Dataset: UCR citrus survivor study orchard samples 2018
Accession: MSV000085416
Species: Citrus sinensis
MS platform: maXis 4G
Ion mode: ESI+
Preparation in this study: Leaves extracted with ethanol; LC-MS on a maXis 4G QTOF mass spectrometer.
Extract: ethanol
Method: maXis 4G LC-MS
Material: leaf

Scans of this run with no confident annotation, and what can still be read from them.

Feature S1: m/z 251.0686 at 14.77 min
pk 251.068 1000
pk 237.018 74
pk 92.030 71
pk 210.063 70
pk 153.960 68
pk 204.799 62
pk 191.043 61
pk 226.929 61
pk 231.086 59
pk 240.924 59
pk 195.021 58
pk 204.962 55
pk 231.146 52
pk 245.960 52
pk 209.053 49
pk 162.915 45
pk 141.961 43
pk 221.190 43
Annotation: Tentative composition C14H12NaO3+. This ion alone may not settle the call.

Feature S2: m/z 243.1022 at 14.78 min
pk 243.102 1000 [C15H15O3+ precursor]
pk 189.055 371 [C11H9O3+ loss of C4H6]
pk 131.049 334 [C9H7O+]
pk 201.055 213 [C12H9O3+ loss of C3H6]
pk 187.039 176 [C11H7O3+ loss of C4H8]
pk 175.040 111
pk 177.052 92
pk 185.060 90 [C12H9O2+ loss of C3H6O]
pk 210.076 80
pk 173.061 78 [C11H9O2+ loss of C4H6O]
pk 190.058 73
pk 159.035 59
pk 141.023 55
pk 219.078 54
pk 177.982 51
pk 229.081 48
pk 128.063 48
pk 218.071 48
Annotation: Composition C15H15O3+; not identified further. Likely class: Coumarins and derivatives.
Possible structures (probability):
Auraptenol, C=C(C)C(O)Cc1c(OC)ccc2ccc(=O)oc12 as [M+H-H2O]+ (0.21)
Meranzin, COc1ccc2ccc(=O)oc2c1CC(O)C(C)(C)O as [M+H-2H2O]+ (0.05)
not listed (0.74)

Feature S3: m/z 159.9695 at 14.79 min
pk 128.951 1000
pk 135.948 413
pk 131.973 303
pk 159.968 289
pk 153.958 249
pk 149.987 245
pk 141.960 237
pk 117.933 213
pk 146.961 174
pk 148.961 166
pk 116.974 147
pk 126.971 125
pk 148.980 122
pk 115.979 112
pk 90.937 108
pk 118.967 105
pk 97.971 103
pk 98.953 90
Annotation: Likely inorganic or metal-containing ion.

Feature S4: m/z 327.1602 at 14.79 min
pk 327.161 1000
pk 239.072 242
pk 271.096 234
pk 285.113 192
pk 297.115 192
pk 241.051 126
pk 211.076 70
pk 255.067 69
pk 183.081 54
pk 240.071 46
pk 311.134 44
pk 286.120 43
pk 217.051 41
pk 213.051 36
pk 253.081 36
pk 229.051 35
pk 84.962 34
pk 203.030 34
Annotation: Composition C20H23O4+; not identified further. This scan alone may not settle the call.

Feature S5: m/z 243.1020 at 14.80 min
pk 243.102 1000 [C15H15O3+ precursor]
pk 189.055 588 [C11H9O3+ loss of C4H6]
pk 131.049 328 [C9H7O+]
pk 201.056 258
pk 187.040 169 [C11H7O3+ loss of C4H8]
pk 175.040 147 [C10H7O3+ loss of C5H8]
pk 159.042 139
pk 177.051 89
pk 143.050 84
pk 185.059 74 [C12H9O2+ loss of C3H6O]
pk 190.056 63
pk 173.062 61
pk 213.056 52
pk 199.039 49 [C12H7O3+ loss of C3H8]
pk 229.089 49
pk 128.062 48
pk 183.078 47
pk 210.070 44
Annotation: Composition C15H15O3+; not identified further. This scan alone may not settle the call.
Possible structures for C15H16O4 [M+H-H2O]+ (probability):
Auraptenol, C=C(C)C(O)Cc1c(OC)ccc2ccc(=O)oc12 (0.19)
not listed (0.81)

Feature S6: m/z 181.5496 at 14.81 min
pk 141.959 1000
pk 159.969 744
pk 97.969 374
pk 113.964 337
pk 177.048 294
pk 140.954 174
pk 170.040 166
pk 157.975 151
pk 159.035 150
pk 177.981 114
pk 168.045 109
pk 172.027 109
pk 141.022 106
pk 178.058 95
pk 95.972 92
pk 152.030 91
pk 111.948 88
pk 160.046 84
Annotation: Likely inorganic or metal-containing ion.

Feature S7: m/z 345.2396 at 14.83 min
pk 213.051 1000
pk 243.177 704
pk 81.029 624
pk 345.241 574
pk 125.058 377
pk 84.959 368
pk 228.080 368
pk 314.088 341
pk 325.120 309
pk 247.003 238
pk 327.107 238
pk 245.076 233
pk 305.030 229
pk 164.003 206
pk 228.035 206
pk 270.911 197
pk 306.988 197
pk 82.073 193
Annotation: Tentative composition C20H34NaO3+. This scan alone may not settle the call. Some main peaks are unassigned, so the spectrum may be mixed.

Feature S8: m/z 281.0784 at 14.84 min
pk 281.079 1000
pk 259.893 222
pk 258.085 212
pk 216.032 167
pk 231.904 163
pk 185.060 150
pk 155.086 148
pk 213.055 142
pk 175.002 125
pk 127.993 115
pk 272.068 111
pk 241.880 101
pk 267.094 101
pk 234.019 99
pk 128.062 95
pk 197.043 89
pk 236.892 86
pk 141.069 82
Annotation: Tentative composition C15H14NaO4+. This scan alone may not settle the call.

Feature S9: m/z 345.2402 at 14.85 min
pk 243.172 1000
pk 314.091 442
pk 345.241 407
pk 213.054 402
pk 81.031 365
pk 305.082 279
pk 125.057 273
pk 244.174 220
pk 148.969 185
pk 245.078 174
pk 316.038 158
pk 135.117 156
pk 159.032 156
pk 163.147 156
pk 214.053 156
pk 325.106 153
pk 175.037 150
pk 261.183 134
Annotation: Tentative composition C20H34NaO3+. Some main peaks are unassigned, so the spectrum may be mixed.

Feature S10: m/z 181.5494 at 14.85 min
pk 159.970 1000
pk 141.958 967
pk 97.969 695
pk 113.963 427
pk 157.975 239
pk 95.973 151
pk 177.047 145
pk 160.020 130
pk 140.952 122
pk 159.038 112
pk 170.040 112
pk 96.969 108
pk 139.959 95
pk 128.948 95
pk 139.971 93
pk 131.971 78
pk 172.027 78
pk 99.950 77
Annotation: Likely inorganic or metal-containing ion.

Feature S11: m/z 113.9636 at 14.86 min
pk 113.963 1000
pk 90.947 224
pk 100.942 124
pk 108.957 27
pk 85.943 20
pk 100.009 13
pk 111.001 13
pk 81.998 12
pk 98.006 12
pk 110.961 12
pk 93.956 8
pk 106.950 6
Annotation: Likely inorganic or metal-containing ion.

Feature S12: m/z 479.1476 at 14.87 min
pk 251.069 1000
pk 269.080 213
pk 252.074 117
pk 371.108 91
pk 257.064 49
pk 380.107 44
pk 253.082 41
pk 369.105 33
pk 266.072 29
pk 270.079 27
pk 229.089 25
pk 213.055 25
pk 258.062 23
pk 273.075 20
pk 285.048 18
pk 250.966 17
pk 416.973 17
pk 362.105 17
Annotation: Composition C28H24NaO6+; not identified further. This scan alone may not settle the call.

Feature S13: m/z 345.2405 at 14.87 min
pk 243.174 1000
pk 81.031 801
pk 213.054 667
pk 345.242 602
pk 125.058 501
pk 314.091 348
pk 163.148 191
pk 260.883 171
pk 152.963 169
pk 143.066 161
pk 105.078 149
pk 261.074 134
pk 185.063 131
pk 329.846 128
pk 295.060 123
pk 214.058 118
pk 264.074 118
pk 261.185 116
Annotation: Small ions: 163.148 C12H19+.

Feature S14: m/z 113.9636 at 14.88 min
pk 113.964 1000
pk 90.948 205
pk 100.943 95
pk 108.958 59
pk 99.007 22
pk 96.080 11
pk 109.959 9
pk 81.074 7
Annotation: Likely inorganic or metal-containing ion.

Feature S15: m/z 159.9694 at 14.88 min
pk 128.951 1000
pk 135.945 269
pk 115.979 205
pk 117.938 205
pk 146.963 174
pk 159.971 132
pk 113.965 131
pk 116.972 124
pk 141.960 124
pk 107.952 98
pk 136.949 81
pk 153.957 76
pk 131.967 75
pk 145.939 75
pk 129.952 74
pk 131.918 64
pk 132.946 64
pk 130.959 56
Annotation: Likely inorganic or metal-containing ion.

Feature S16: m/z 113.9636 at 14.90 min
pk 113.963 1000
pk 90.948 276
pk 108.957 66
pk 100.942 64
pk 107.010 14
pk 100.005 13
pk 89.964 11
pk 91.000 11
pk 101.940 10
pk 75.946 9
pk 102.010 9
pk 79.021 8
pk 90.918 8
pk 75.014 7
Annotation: Likely inorganic or metal-containing ion.

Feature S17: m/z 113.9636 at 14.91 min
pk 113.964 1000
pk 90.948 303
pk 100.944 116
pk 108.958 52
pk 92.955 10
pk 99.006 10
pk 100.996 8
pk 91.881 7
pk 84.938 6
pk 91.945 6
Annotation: Likely inorganic or metal-containing ion.

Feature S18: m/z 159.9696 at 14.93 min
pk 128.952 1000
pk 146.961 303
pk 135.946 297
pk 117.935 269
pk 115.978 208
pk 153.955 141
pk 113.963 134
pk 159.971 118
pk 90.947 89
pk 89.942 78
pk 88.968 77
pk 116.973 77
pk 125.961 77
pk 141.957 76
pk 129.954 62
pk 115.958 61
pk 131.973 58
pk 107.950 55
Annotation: Likely inorganic or metal-containing ion.

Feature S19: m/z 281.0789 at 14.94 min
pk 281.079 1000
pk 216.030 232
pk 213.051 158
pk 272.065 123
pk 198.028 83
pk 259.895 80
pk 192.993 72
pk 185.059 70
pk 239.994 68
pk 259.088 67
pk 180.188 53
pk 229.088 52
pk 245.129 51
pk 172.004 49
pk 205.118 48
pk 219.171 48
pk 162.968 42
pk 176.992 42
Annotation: Tentative composition C15H14NaO4+. This scan alone may not settle the call.

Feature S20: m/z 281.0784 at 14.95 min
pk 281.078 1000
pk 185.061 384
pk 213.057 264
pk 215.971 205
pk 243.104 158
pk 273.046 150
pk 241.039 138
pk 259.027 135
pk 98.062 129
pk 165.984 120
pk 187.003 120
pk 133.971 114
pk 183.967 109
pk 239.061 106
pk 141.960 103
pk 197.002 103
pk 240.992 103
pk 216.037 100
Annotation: Tentative composition C15H14NaO4+. Some main peaks are unassigned, so the spectrum may be mixed.

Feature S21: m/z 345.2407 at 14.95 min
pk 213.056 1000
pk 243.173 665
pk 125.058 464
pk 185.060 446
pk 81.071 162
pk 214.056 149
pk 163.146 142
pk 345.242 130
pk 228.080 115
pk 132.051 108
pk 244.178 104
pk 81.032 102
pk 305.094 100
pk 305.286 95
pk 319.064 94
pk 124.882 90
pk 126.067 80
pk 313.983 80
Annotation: Tentative composition C20H34NaO3+.

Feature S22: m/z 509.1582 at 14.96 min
pk 281.080 1000 [C17H13O4+]
pk 251.070 361 [C16H11O3+]
pk 299.090 199 [C15H16NaO5+]
pk 265.085 167 [C17H13O3+]
pk 282.083 135
pk 269.081 95 [C16H13O4+]
pk 283.090 74
pk 213.052 53 [C11H10NaO3+]
pk 401.110 48
pk 267.100 47 [C15H16NaO3+]
pk 393.104 45
pk 266.087 39
pk 252.073 37
pk 243.067 32
pk 347.020 26
pk 300.029 26
pk 182.073 26
pk 392.099 23
Annotation: Likely formula C29H26O7 ([M+Na]+, ion C29H26NaO7+). This scan alone may not settle the call.

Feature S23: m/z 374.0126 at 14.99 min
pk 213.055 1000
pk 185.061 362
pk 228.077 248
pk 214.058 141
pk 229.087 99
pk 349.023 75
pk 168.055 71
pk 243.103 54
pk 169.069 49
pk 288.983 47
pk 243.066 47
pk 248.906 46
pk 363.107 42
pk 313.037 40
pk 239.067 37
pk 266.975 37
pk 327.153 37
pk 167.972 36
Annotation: Tentative formulas, best first: C14H14Cl2N3O3S+, score 0.17.

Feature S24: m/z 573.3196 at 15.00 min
pk 345.241 1000
pk 243.172 314 [C15H24NaO+]
pk 349.141 212 [C20H22NaO4+]
pk 346.242 197
pk 125.058 132 [C5H10NaO2+]
pk 81.031 63 [C3H6NaO+]
pk 183.102 55 [C10H15O3+]
pk 213.054 39
pk 229.088 33
pk 107.087 33
pk 251.068 32
pk 244.180 31
pk 347.016 31
pk 329.009 24
pk 345.043 24
pk 378.041 22
pk 364.022 20
pk 350.145 18
Annotation: Tentative composition C34H46NaO6+.

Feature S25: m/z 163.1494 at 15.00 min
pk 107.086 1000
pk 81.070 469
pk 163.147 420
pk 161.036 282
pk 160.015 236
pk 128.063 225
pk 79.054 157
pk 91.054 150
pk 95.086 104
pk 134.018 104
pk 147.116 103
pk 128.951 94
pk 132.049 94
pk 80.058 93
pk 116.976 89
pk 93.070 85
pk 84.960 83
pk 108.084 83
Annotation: Precursor loses C4H8 to 107.086, C5H8 to 95.086. Small ions: 107.086 C8H11+, 93.070 C7H9+, 91.054 C7H7+, 81.070 C6H9+, 79.054 C6H7+.
